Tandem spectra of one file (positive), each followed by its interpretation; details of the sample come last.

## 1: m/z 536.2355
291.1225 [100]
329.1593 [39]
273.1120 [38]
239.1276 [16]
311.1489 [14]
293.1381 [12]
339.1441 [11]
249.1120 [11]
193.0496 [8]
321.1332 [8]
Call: Tentative composition C23H38NO13+. This spectrum alone may not be enough to confirm it. Eluted at 330 s.
Peaks:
  193.0496: C10H9O4+
  239.1276: C13H19O4+
  249.1120: C14H17O4+
  273.1120: C16H17O4+
  291.1225: C16H19O5+
  293.1381: C16H21O5+
  311.1489: C16H23O6+
  329.1593: C16H25O7+
  339.1441: C17H23O7+

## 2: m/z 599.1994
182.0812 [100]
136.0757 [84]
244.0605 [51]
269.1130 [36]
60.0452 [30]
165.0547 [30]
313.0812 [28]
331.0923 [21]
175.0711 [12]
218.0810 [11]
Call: Fragments with one fitting formula: 60.0452 C2H6NO+. Eluted at 295 s.

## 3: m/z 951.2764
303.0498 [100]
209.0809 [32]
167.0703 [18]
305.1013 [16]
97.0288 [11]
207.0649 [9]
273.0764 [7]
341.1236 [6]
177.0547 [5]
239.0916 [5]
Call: Tentative composition C43H51O24+. Likely class: Flavonoids. Eluted at 295 s.
Peaks:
  97.0288: C5H5O2+
  167.0703: C9H11O3+
  177.0547: C10H9O3+
  207.0649: C11H11O4+
  209.0809: C11H13O4+
  239.0916: C12H15O5+
  273.0764: C15H13O5+
  303.0498: C15H11O7+
  305.1013: C16H17O6+
  341.1236: C16H21O8+
Structure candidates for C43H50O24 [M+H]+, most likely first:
  0.19 COc1cc(C=CCC(O)C2OC(OC3C(OC4C(Oc5c(-c6ccc(O)c(O)c6)oc6cc(O)cc(O)c6c5=O)OC(CO)C(O)C4O)OC(CO)C(O)C3O)C(O)C(O)C2O)ccc1O
  0.81 none of these

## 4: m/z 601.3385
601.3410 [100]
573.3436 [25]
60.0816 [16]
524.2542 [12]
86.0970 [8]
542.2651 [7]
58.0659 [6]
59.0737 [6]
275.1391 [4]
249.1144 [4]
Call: Precursor loses CO to 573.3436, C3H9N to 542.2651. Fragments with one fitting formula: 86.0970 C5H12N+, 60.0816 C3H10N+, 58.0659 C3H8N+. Often a marker: 86.0970 (leucine or isoleucine immonium); isomers are possible. Eluted at 301 s.

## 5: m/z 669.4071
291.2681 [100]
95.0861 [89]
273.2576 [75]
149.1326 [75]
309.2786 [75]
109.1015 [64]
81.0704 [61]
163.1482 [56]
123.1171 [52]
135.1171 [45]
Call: Ion C32H61O14+, likely [M+H]+ of C32H60O14; structure open. Likely class: Fatty Acyls. Eluted at 323 s.
Peaks:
  81.0704: C6H9+
  95.0861: C7H11+
  109.1015: C8H13+
  123.1171: C9H15+
  135.1171: C10H15+
  149.1326: C11H17+
  163.1482: C12H19+
  273.2576: C20H33+
  291.2681: C20H35O+
  309.2786: C20H37O2+

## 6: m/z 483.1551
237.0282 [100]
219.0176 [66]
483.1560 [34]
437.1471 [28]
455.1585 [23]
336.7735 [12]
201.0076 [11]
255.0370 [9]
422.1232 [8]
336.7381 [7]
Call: Precursor loses CO to 455.1585. Candidate ion formulas, none certain: C19H33O10P2+ 0.38; C24H29NaO7P+ 0.27. Eluted at 367 s.

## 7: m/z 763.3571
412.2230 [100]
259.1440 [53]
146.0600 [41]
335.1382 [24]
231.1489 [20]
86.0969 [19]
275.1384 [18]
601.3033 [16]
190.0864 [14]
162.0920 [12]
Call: Precursor loses C6H10O5 to 601.3033. Fragments with one fitting formula: 86.0969 C5H12N+. Often a marker: 86.0969 (leucine or isoleucine immonium); isomers are possible. Eluted at 346 s.

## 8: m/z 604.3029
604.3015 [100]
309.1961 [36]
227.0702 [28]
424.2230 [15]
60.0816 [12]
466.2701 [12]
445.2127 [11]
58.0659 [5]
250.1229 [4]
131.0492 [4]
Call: Tentative composition C34H42N3O7+. Eluted at 326 s.
Peaks:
  58.0659: C3H8N+
  60.0816: C3H10N+
  131.0492: C9H7O+
  227.0702: C14H11O3+
  250.1229: C17H16NO+
  309.1961: C20H25N2O+
  424.2230: C24H30N3O4+
  445.2127: C27H29N2O4+
  466.2701: C27H36N3O4+
  604.3015: C34H42N3O7+ precursor

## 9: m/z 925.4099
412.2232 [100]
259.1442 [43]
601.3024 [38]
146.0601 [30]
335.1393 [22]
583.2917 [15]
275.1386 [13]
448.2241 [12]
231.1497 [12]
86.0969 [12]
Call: Precursor loses C12H20O10 to 601.3024. Fragments with one fitting formula: 86.0969 C5H12N+. Eluted at 328 s.

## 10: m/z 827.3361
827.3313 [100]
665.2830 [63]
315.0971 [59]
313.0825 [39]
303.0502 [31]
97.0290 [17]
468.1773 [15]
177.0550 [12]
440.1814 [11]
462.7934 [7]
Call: Precursor loses C6H10O5 to 665.2830. Fragments with one fitting formula: 97.0290 C5H5O2+. Eluted at 316 s.

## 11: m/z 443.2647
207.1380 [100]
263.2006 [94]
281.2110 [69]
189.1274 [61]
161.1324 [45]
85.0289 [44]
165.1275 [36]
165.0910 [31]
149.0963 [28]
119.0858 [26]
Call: Tentative composition C23H39O8+. Eluted at 338 s.
Peaks:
  85.0289: C4H5O2+
  119.0858: C9H11+
  149.0963: C10H13O+
  161.1324: C12H17+
  165.0910: C10H13O2+
  165.1275: C11H17O+
  189.1274: C13H17O+
  207.1380: C13H19O2+
  263.2006: C17H27O2+
  281.2110: C17H29O3+

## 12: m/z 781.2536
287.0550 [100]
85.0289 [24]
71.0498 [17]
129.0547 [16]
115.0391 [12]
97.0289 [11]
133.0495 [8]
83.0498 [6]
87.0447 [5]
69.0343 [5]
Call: Fragments with one fitting formula: 115.0391 C5H7O3+, 97.0289 C5H5O2+, 87.0447 C4H7O2+, 85.0289 C4H5O2+, 83.0498 C5H7O+, 71.0498 C4H7O+, 69.0343 C4H5O+. Eluted at 318 s.

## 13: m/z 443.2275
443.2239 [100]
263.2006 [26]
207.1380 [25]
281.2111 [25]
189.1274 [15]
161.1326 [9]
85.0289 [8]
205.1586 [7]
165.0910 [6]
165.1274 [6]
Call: Candidate ion formulas, none certain: C22H35O9+ 0.63. Top candidate: [M+H]+ of C22H34O9. Under C22H35O9+: assigned ions: 281.2111 C17H29O3+, 263.2006 C17H27O2+, 207.1380 C13H19O2+, 205.1586 C14H21O+, 189.1274 C13H17O+, 165.1274 C11H17O+, 165.0910 C10H13O2+, 161.1326 C12H17+, 85.0289 C4H5O2+. Eluted at 339 s.

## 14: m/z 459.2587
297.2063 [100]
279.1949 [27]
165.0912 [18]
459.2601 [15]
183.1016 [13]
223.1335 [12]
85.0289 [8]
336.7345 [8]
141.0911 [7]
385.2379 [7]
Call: Precursor loses C6H10O5 to 297.2063, C6H12O6 to 279.1949. Candidate ion formulas, none certain: C23H39O9+ 0.53. Under C23H39O9+: assigned ions: 297.2063 C17H29O4+, 279.1949 C17H27O3+, 223.1335 C13H19O3+, 183.1016 C10H15O3+, 165.0912 C10H13O2+, 141.0911 C8H13O2+, 85.0289 C4H5O2+. Eluted at 355 s.

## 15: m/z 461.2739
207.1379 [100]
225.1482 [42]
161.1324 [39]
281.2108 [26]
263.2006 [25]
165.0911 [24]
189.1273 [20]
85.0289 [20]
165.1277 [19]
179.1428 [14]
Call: Tentative composition C21H42NaO9+. This spectrum alone may not be enough to confirm it. Eluted at 338 s.
Peaks:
  85.0289: C4H5O2+
  161.1324: C12H17+
  165.0911: C10H13O2+
  165.1277: C11H17O+
  179.1428: C12H19O+
  189.1273: C13H17O+
  207.1379: C13H19O2+
  225.1482: C13H21O3+
Structure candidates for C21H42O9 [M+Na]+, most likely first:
  0.11 CC(O)COC(C)COC(C)COC(C)COC(C)COC(C)COCCC(=O)O
  0.05 CC(O)COC(C)COC(C)COC(C)COC(C)COC(C)COC(C)C(=O)O (in silico)
  0.84 none of these

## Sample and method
Species: Hydnophytum simplex
Mass spectrometer: Orbitrap Fusion
Setting: botanical garden, adult live plants
Material: leaf
Title: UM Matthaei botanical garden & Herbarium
Tags: Plant peptides
Repository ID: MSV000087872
